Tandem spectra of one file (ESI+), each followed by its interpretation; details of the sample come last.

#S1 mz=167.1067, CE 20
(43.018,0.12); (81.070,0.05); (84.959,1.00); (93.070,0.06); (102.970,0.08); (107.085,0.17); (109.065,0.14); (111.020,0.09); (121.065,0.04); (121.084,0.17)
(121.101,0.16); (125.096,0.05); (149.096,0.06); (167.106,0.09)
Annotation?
C10H15O2+; most likely C10H14O2 as [M+H]+. No structure assigned. Some main peaks are unassigned, so the spectrum may be mixed. The spectrum may be mixed. RT 11.2 min.

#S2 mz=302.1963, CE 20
(99.044,0.22) C5H7O2+; (101.059,0.66) C5H9O2+; (113.059,0.31) C6H9O2+; (123.080,0.67) C8H11O+; (143.180,0.19) C10H23+; (149.096,0.19) C10H13O+; (167.107,0.30) C10H15O2+; (169.085,0.23) C9H13O3+; (188.906,0.20); (192.872,0.19)
(220.953,0.21); (263.980,1.00); (267.123,0.21)
Annotation?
Ion formula probably C15H28NO5+. (p = 0.74). RT 11.2 min.

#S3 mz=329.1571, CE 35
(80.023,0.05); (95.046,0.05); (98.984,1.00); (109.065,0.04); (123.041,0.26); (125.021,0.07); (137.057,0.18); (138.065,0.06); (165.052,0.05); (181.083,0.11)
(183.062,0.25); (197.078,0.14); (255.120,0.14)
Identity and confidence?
Candidate ion formulas, none certain: C14H26NaO7+ (95% of fragment height). RT 11.3 min.

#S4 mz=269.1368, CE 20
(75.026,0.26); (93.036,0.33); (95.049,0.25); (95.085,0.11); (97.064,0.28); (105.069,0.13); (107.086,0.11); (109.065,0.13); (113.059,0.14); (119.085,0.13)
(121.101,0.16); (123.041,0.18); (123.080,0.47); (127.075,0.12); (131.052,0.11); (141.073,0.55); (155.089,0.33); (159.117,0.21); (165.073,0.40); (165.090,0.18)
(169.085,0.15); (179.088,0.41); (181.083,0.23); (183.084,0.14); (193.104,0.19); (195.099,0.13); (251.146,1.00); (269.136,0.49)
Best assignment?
By mass alone: 169.085 C9H13O3+, 159.117 C12H15+, 127.075 C7H11O2+, 123.080 C8H11O+, 121.101 C9H13+, 119.085 C9H11+, 113.059 C6H9O2+, 109.065 C7H9O+, 107.086 C8H11+, 105.069 C8H9+, 97.064 C6H9O+, 95.085 C7H11+, 95.049 C6H7O+. The spectrum may be mixed. RT 11.3 min.

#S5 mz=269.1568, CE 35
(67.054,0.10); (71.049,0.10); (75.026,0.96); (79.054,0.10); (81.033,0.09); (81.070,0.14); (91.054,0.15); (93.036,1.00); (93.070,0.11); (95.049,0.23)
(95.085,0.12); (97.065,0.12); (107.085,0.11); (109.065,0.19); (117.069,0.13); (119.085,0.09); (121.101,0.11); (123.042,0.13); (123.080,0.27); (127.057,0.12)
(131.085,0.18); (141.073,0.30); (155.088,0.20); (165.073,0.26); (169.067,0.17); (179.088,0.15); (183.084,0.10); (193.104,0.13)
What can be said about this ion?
Candidate ion formulas, none certain: C15H25O2S+ (96% of fragment height). Assuming C15H25O2S+: fragments: 193.104 C12H17S+, 183.084 C10H15OS+, 179.088 C11H15S+, 169.067 C9H13OS+, 165.073 C10H13S+, 155.088 C9H15S+, 141.073 C8H13S+, 131.085 C10H11+, 127.057 C7H11S+, 123.080 C8H11O+, 121.101 C9H13+, 119.085 C9H11+, 117.069 C9H9+, 109.065 C7H9O+, 107.085 C8H11+, 97.065 C6H9O+, 95.085 C7H11+, 95.049 C6H7O+, 93.070 C7H9+, 93.036 C3H9OS+, 91.054 C7H7+, 81.070 C6H9+, 81.033 C5H5O+, 79.054 C6H7+, 75.026 C3H7S+, 71.049 C4H7O+, 67.054 C5H7+. RT 11.3 min.

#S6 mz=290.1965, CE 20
(74.946,0.21); (97.065,0.44) C6H9O+; (101.060,0.21) C5H9O2+; (111.080,0.35) C7H11O+; (123.080,0.44) C8H11O+; (125.832,0.18); (127.075,0.48) C7H11O2+; (149.979,0.18); (152.186,0.18); (160.826,0.19)
(167.106,0.20); (169.086,1.00); (209.152,0.25) C13H21O2+ (CH7NO3 lost); (221.777,0.20); (227.128,0.25) C12H19O4+ (C2H9NO lost)
Annotation?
C14H28NO5+; most likely C14H24O5 as [M+NH4]+. No structure assigned. This scan alone may not settle the call. (p = 0.85). RT 11.3 min.

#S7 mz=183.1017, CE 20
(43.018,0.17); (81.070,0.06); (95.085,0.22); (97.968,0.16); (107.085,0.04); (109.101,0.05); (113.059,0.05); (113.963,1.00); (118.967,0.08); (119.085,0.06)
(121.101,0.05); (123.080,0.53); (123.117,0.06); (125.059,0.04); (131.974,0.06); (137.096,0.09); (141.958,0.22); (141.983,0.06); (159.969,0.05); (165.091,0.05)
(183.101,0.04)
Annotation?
C10H15O3+; most likely C10H14O3 as [M+H]+. No structure assigned. Some main peaks are unassigned, so the spectrum may be mixed. RT 11.3 min.

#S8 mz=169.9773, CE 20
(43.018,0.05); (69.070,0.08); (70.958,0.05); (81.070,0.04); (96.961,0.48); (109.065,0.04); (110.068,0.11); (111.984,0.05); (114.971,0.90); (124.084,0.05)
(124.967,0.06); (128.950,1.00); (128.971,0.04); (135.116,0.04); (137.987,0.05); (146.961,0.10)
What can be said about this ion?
Likely inorganic or metal-containing ion. (p = 0.80). RT 11.4 min.

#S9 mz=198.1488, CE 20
(57.033,0.12) C3H5O+; (67.054,0.16) C5H7+; (69.070,0.53) C5H9+; (79.054,0.10) C6H7+; (81.070,0.15) C6H9+; (83.085,0.11) C6H11+; (85.065,0.12) C5H9O+; (93.070,0.14) C7H9+; (94.965,0.46); (95.085,0.19) C7H11+
(97.065,0.24) C6H9O+; (100.075,0.10) C5H10NO+ (C6H10O lost); (107.085,0.17) C8H11+ (C3H9NO2 lost); (109.101,0.11) C8H13+ (C3H7NO2 lost); (111.080,0.12) C7H11O+ (C4H9NO lost); (111.117,0.14) C8H15+ (C3H5NO2 lost); (112.976,1.00); (114.091,0.09) C6H12NO+ (C5H8O lost); (115.964,0.77); (123.080,0.11) C8H11O+ (C3H9NO lost)
(133.950,0.13); (135.117,0.64) C10H15+ (CH5NO2 lost); (152.143,0.51) C10H18N+ (CH2O2 lost); (153.127,0.32) C10H17O+ (CH3NO lost); (156.966,0.16); (170.154,0.16) C10H20NO+ (CO lost); (180.138,0.11) C11H18NO+ (H2O lost); (198.148,0.32) C11H20NO2+ (precursor)
What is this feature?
Ion formula probably C11H20NO2+. (p = 0.78). RT 11.4 min.

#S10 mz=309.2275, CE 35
(57.033,0.08) C3H5O+; (59.049,1.00) C3H7O+
Annotation?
C15H33O6+; most likely C15H32O6 as [M+H]+. No structure assigned. Class: Organooxygen compounds. (p = 0.89) The spectrum may be mixed. RT 11.5 min.

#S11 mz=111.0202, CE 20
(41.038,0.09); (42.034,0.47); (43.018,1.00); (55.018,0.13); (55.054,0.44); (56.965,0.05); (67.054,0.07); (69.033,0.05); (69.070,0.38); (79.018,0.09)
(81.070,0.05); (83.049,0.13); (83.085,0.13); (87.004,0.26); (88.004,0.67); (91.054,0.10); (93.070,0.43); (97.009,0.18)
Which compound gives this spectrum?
By mass alone: 55.018 C3H3O+, 43.018 C2H3O+. RT 11.5 min.

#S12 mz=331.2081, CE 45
(55.054,0.10) C4H7+; (67.054,0.07) C5H7+; (74.006,0.07); (81.070,0.16) C6H9+; (93.070,0.09) C7H9+; (95.085,0.14) C7H11+; (97.010,0.14); (97.065,0.14) C6H9O+; (98.984,1.00); (99.044,0.06) C5H7O2+
(101.059,0.08) C5H9O2+; (107.086,0.09) C8H11+; (109.065,0.15) C7H9O+; (109.101,0.09) C8H13+; (111.044,0.11) C6H7O2+; (121.100,0.10) C9H13+; (123.080,0.16) C8H11O+; (133.101,0.07) C10H13+; (210.185,0.08); (260.105,0.07)
(291.827,0.07); (331.209,0.30) C15H32NaO6+ (precursor)
Annotation?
Ion formula probably C15H32NaO6+. Another ion of the same compound would help confirm this. (p = 0.77). RT 11.5 min.

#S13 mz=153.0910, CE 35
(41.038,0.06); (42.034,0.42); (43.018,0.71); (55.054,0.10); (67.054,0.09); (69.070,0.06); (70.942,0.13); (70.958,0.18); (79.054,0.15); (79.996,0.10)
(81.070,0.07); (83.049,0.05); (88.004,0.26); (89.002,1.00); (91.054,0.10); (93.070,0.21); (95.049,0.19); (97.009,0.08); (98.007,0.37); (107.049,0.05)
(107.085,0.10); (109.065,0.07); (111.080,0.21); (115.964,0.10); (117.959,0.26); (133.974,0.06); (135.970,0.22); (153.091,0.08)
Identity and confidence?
Composition C9H13O2+; not identified further. Some main peaks are unassigned, so the spectrum may be mixed. RT 11.6 min.

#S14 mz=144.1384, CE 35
(41.038,0.23) C3H5+; (42.034,0.13) C2H4N+; (43.054,0.33) C3H7+; (56.965,0.23); (57.070,0.29) C4H9+ (C4H9NO lost); (62.929,1.00); (70.065,0.06) C4H8N+ (C4H10O lost); (71.049,0.18) C4H7O+ (C4H11N lost); (74.096,0.05) C4H12N+ (C4H6O lost); (79.018,0.11)
(88.075,0.99) C4H10NO+ (C4H8 lost); (103.955,0.13); (121.966,0.22); (144.138,0.11) C8H18NO+ (precursor)
What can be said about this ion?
C8H18NO+; most likely C8H17NO as [M+H]+. No structure assigned. (p = 0.96). RT 11.6 min.

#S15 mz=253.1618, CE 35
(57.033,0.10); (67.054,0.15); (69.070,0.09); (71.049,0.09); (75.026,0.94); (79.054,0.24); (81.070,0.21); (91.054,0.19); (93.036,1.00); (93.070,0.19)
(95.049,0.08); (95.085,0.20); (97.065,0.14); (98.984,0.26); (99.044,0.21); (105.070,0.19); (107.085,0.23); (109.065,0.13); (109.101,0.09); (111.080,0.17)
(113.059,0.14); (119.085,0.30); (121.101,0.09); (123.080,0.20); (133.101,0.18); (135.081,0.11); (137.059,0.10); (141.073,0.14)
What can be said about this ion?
By mass alone: 135.081 C9H11O+, 133.101 C10H13+, 123.080 C8H11O+, 121.101 C9H13+, 119.085 C9H11+, 111.080 C7H11O+, 109.101 C8H13+, 109.065 C7H9O+, 107.085 C8H11+, 105.070 C8H9+, 97.065 C6H9O+, 95.085 C7H11+, 95.049 C6H7O+, 93.070 C7H9+, 91.054 C7H7+, 81.070 C6H9+, 79.054 C6H7+, 71.049 C4H7O+, 69.070 C5H9+, 67.054 C5H7+, 57.033 C3H5O+. Candidate ion formulas, none certain: C15H25OS+ (86% of fragment height). The spectrum may be mixed. RT 11.6 min.

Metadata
Organism: Homo sapiens
MS platform: Thermo Orbitrap Fusion Lumos Tribrid
Method: reversed-phase positive mode
Material: CAR-T cells
Treatment: rapamycin (mTOR inhibitor)
Health: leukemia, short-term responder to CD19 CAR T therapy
Sample: outcome: Short term responders
Dataset: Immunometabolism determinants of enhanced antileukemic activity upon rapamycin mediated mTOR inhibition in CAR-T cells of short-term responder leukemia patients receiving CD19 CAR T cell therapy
